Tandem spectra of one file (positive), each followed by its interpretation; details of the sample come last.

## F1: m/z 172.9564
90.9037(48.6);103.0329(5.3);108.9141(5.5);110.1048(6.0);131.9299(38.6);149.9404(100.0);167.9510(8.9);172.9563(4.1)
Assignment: Likely inorganic or metal-containing ion. Confidence 0.80. Elutes at 204 s.

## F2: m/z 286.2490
57.0706(8.3) C4H9+;70.0658(8.4) C4H8N+;74.0971(97.4) C4H12N+;86.0970(5.4) C5H12N+;100.0762(4.4) C5H10NO+;111.0443(5.0) C6H7O2+;128.0708(10.7) C6H10NO2+;140.0709(4.2) C7H10NO2+
168.1384(34.4) C10H18NO+;196.1333(100.0);213.1598(19.0) C11H21N2O2+ (loss of C4H11N)
Assignment: Tentative composition C15H32N3O2+. Another ion of the same compound would help confirm this. Confidence 0.72. Elutes at 196 s.

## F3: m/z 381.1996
159.0804(13.2) C11H11O+;173.0958(12.9) C12H13O+;185.0955(12.9);201.0905(18.0);215.1072(16.3) C14H15O2+;227.1065(17.5) C15H15O2+;229.0857(14.1) C14H13O3+;229.1219(13.3)
243.1008(17.5);257.1167(13.7);271.1018(16.4);271.1326(15.7);289.1077(14.5);299.1270(13.3);317.1085(16.4);317.1362(17.5)
363.1468(14.0);381.2022(100.0) precursor
Assignment: Tentative composition C17H30N2NaO6+. Another ion of the same compound would help confirm this. Confidence 0.68. Elutes at 206 s.

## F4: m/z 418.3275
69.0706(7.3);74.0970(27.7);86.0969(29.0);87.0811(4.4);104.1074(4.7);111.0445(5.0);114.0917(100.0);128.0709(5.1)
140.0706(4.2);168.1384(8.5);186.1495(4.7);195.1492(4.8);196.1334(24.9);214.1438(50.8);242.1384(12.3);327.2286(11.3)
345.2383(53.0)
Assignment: Small ions: 168.1384 C10H18NO+, 128.0709 C6H10NO2+, 114.0917 C6H12NO+, 111.0445 C6H7O2+, 86.0969 C5H12N+, 74.0970 C4H12N+, 69.0706 C5H9+. Often a marker: 86.0969 (leucine or isoleucine immonium); isomers are possible. Elutes at 203 s.

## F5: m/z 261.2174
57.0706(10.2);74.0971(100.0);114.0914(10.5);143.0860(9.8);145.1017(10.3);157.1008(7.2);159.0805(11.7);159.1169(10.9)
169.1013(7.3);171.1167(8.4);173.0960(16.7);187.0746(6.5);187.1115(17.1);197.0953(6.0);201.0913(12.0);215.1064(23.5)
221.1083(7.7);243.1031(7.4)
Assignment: Small ions: 114.0914 C6H12NO+, 74.0971 C4H12N+. Elutes at 202 s.

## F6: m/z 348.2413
55.0550(4.7) C4H7+;69.0706(5.7) C5H9+;83.0861(6.3) C6H11+;100.1125(100.0) C6H14N+;117.1390(4.3) C6H17N2+;122.0733(7.9) C5H13ClN+;204.1151(46.7) C10H19ClNO+;209.1649(21.2)
227.1755(11.1) C12H23N2O2+;232.1100(53.3) C11H19ClNO2+;312.2647(4.1) C17H34N3O2+ (loss of HCl);348.2424(81.8) precursor
Assignment: Tentative composition C17H35ClN3O2+. Confidence 0.58. Elutes at 200 s.
Structure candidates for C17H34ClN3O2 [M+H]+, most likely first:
  NCCCCCCNC(=O)CCCCC(=O)NCCCCCCl (in silico): 0.17
  something else: 0.83

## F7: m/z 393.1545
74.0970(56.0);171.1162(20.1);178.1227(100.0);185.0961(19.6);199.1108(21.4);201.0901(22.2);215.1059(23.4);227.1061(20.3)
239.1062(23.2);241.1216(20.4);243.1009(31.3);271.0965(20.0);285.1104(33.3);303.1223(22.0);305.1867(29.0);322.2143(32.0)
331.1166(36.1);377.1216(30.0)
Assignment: The ion is C20H25O8+. A better scan would help confirm this. Elutes at 210 s.

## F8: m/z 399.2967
74.0971(21.7) C4H12N+;83.0861(8.0) C6H11+;100.0397(7.9) C4H6NO2+;100.0762(6.1) C5H10NO+;100.1125(21.4) C6H14N+;111.0444(11.5) C6H7O2+;128.0708(18.2) C6H10NO2+;128.1072(11.4) C7H14NO+
140.0703(7.9) C7H10NO2+;156.1021(21.8) C8H14NO2+;182.1176(11.9) C10H16NO2+;182.1541(33.3) C11H20NO+;210.1489(100.0) C12H20NO2+;227.1753(8.3) C12H23N2O2+;255.1704(7.4) C13H23N2O3+;309.1808(16.0)
337.2125(15.4);354.2388(7.6) C18H32N3O4+ (loss of C2H7N)
Assignment: Likely formula C20H38N4O4 ([M+H]+, ion C20H39N4O4+). Confidence 0.87. Elutes at 203 s.

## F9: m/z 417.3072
74.0970(34.7) C4H12N+;75.1005(8.3);83.0495(8.5) C5H7O+;95.0492(7.5) C6H7O+;100.1123(16.3) C6H14N+;111.0442(12.6) C6H7O2+;128.0702(15.5) C6H10NO2+;140.0709(7.5) C7H10NO2+
182.1539(19.0) C11H20NO+;210.1491(100.0) C12H20NO2+;227.1746(8.2);228.1591(23.8);245.1861(10.7) C12H25N2O3+;337.2122(34.8);353.1414(8.2);354.2391(13.6) C18H32N3O4+ (loss of C2H9NO)
355.2214(12.4);372.2480(16.2)
Assignment: Tentative composition C20H41N4O5+. Another ion of the same compound would help confirm this. Confidence 0.87. Elutes at 199 s.

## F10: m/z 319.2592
57.0706(9.0) C4H9+;74.0971(100.0) C4H12N+;86.0970(22.9) C5H12N+;104.1074(6.6) C5H14NO+;111.0444(5.4) C6H7O2+;168.1384(5.3) C10H18NO+;186.1490(6.5) C10H20NO2+;196.1334(20.1)
214.1438(55.3);246.1701(25.6) C12H24NO4+ (loss of C4H11N)
Assignment: Tentative composition C16H35N2O4+. Confidence 0.67. Elutes at 204 s.

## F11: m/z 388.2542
57.0704(5.9) C4H9+;59.0497(4.7) C3H7O+;74.0971(73.8);87.0446(100.0) C4H7O2+;89.0602(11.9) C4H9O2+;100.0761(4.5);113.0597(6.5) C6H9O2+;131.0706(13.1) C6H11O3+
261.1119(5.5);289.1053(5.8);307.1171(6.1);325.1273(4.1);353.1212(7.6);388.2496(12.5)
Assignment: Tentative composition C16H38NO9+. Confidence 0.80. Elutes at 212 s.

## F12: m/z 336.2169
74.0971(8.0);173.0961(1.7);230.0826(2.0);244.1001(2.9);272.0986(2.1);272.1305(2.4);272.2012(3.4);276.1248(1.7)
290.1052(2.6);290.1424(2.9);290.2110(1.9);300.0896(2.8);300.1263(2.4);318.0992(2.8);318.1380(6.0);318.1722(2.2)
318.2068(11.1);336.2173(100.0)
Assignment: Likely formula C19H29NO4 ([M+H]+, ion C19H30NO4+). Elutes at 204 s.

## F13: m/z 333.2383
57.0706(7.4) C4H9+;74.0971(76.6) C4H12N+;100.0761(100.0) C5H10NO+;111.0442(6.0) C6H7O2+;115.0758(10.0) C6H11O2+;164.1068(6.5) C10H14NO+;185.0957(4.5);192.1021(22.8)
199.1107(4.4);210.1128(15.3);214.1433(6.2);227.1066(5.8);241.1226(6.9);242.1388(22.6);260.1494(18.1) C12H22NO5+ (loss of C4H11N);269.1174(5.5)
287.1295(5.1);315.1265(4.1)
Assignment: Tentative composition C16H33N2O5+. Confidence 0.67. Elutes at 208 s.

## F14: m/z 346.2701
57.0706(8.3) C4H9+;69.0706(11.0) C5H9+;74.0971(91.6) C4H12N+;96.0813(42.0) C6H10N+;97.0652(4.5) C6H9O+;100.0762(6.3) C5H10NO+;111.0444(5.7) C6H7O2+;114.0917(73.9) C6H12NO+
128.0708(18.7) C6H10NO2+;129.0912(31.4) C7H13O2+;146.1177(14.0) C7H16NO2+;178.1229(8.9) C11H16NO+;180.1384(5.3) C11H18NO+;206.1176(31.7);224.1282(71.7);228.1596(24.8) C12H22NO3+
256.1543(100.0);273.1808(35.3) C13H25N2O4+ (loss of C4H11N)
Assignment: Tentative composition C17H36N3O4+. A better scan would help confirm this. Confidence 0.82. Elutes at 206 s.

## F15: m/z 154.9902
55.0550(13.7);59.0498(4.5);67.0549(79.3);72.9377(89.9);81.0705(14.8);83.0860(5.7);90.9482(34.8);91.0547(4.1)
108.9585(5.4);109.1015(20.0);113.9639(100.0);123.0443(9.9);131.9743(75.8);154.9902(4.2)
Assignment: Likely iron adduct ion: FeC4H7N2O+. Confidence 0.95. Elutes at 204 s.

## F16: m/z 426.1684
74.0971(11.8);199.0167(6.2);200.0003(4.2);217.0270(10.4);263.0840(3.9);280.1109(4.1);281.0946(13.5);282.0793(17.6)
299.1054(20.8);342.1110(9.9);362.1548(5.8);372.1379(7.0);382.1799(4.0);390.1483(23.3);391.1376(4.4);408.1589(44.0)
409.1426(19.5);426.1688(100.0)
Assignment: Mass differences fit NH3 to 409.1426, H2O to 408.1589, 2 H2O to 390.1483, 3 H2O to 372.1379. Small ions: 74.0971 C4H12N+. Elutes at 198 s.

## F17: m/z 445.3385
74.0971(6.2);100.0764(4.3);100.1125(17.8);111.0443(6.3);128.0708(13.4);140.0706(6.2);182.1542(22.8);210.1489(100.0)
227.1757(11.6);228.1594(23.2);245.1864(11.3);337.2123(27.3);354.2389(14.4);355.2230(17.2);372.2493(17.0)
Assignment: Ranked ion formulas (unconfirmed): C22H45N4O5+ 0.21. Small ions: 140.0706 C7H10NO2+, 128.0708 C6H10NO2+, 111.0443 C6H7O2+, 100.1125 C6H14N+, 74.0971 C4H12N+. Elutes at 199 s.

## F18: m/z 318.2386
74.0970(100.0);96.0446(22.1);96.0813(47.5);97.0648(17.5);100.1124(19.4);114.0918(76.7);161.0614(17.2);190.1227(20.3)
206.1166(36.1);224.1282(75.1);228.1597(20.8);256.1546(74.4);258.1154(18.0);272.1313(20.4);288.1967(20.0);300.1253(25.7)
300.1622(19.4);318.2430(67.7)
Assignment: Ranked ion formulas (unconfirmed): C15H32N3O4+ 0.15. Small ions: 114.0918 C6H12NO+, 100.1124 C6H14N+, 97.0648 C6H9O+, 96.0813 C6H10N+, 96.0446 C5H6NO+, 74.0970 C4H12N+. Elutes at 208 s.

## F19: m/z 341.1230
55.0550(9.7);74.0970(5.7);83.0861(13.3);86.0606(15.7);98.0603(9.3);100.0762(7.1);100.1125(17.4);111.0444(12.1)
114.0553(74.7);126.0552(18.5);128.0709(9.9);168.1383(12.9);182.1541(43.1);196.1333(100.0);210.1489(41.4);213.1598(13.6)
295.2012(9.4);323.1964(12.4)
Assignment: Tentative composition C16H21O8+. A better scan would help confirm this. Some main peaks are unassigned, so the spectrum may be mixed. Elutes at 213 s.

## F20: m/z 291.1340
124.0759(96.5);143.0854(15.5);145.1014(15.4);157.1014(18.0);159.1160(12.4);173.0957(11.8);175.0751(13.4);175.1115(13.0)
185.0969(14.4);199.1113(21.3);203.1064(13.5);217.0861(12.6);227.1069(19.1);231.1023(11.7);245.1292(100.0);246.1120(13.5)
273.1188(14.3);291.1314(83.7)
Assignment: Ranked ion formulas (unconfirmed): C15H19N2O4+ 0.96. The first would be C15H18N2O4 as [M+H]+. Under C15H19N2O4+: fragments: 245.1292 C14H17N2O2+, 231.1023 C14H15O3+, 217.0861 C13H13O3+, 203.1064 C13H15O2+, 185.0969 C13H13O+, 175.1115 C12H15O+, 175.0751 C11H11O2+, 173.0957 C12H13O+, 157.1014 C12H13+, 145.1014 C11H13+, 143.0854 C11H11+, 124.0759 C7H10NO+. Mass differences fit CH3NO to 246.1120, CH2O2 to 245.1292. Elutes at 203 s.

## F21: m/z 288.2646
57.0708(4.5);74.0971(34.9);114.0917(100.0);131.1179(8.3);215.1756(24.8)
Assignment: Ranked ion formulas (unconfirmed): C15H34N3O2+ 0.68. The first would be C15H33N3O2 as [M+H]+. Under C15H34N3O2+: peaks explained: 215.1756 C11H23N2O2+, 131.1179 C6H15N2O+, 114.0917 C6H12NO+, 74.0971 C4H12N+, 57.0708 C4H9+. Elutes at 201 s.

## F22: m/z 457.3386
86.0970(43.0) C5H12N+;100.1125(37.9) C6H14N+;111.0444(15.8) C6H7O2+;128.0709(27.3) C6H10NO2+;140.0707(11.8) C7H10NO2+;168.1382(14.3) C10H18NO+;182.1542(29.6) C11H20NO+;196.1334(36.9) C11H18NO2+
209.1650(20.5) C12H21N2O+;210.1489(100.0) C12H20NO2+;214.1438(38.9) C11H20NO3+;227.1754(14.1) C12H23N2O2+;244.2019(20.5) C12H26N3O2+;330.2747(19.2);337.2120(13.5);422.3012(18.1)
440.3120(39.2) C23H42N3O5+ (loss of NH3);457.3385(17.9) precursor
Assignment: Likely formula C23H44N4O5 ([M+H]+, ion C23H45N4O5+). Confidence 0.87. Elutes at 211 s.

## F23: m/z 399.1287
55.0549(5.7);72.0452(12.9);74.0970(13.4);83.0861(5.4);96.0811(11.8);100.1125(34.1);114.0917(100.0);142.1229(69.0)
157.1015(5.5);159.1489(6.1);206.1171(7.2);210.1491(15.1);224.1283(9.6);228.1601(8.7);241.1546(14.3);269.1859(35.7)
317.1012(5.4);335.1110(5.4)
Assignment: The ion is C18H23O10+. A better scan would help confirm this. Some main peaks are unassigned, so the spectrum may be mixed. Elutes at 199 s.

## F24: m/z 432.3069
57.0704(6.6) C4H9+;74.0971(87.0) C4H12N+;83.0859(6.3) C6H11+;100.1125(19.0) C6H14N+;111.0442(5.6) C6H7O2+;114.0553(38.8) C5H8NO2+;126.0548(7.4) C6H8NO2+;168.1386(4.9) C10H18NO+
182.1540(16.0) C11H20NO+;196.1334(100.0) C11H18NO2+;210.1491(33.2) C12H20NO2+;213.1603(13.5) C11H21N2O2+;214.1430(13.5);228.1593(5.5) C12H22NO3+;245.1864(5.2) C12H25N2O3+;323.1963(60.8)
341.2071(46.1);359.2184(18.5) C17H31N2O6+ (loss of C4H11N)
Assignment: Tentative composition C21H42N3O6+. Confidence 0.58. Elutes at 214 s.

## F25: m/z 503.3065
74.0971(20.5);87.0446(8.4) C4H7O2+;89.0602(100.0) C4H9O2+ (piece *CCOCCO);133.0860(31.8) C6H13O3+ (piece *CCOCCOCCO)
Assignment: [M+H]+ of C22H46O12, probably undecaethylene glycol, OCCOCCOCCOCCOCCOCCOCCOCCOCCOCCOCCO. Confidence 0.85. Elutes at 213 s.
Structure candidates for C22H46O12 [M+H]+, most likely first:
  undecaethylene glycol, OCCOCCOCCOCCOCCOCCOCCOCCOCCOCCOCCO: 0.85
  something else: 0.15

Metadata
Source given for the study: environmental samples
Acquired on: Q Exactive
Preparation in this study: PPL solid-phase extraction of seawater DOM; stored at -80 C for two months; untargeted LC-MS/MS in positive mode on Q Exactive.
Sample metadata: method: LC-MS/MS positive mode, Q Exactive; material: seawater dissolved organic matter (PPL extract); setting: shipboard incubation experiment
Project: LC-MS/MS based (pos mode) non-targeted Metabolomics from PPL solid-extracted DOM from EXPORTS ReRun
Keywords: dom, EXPORTS, Marine Metabolomics
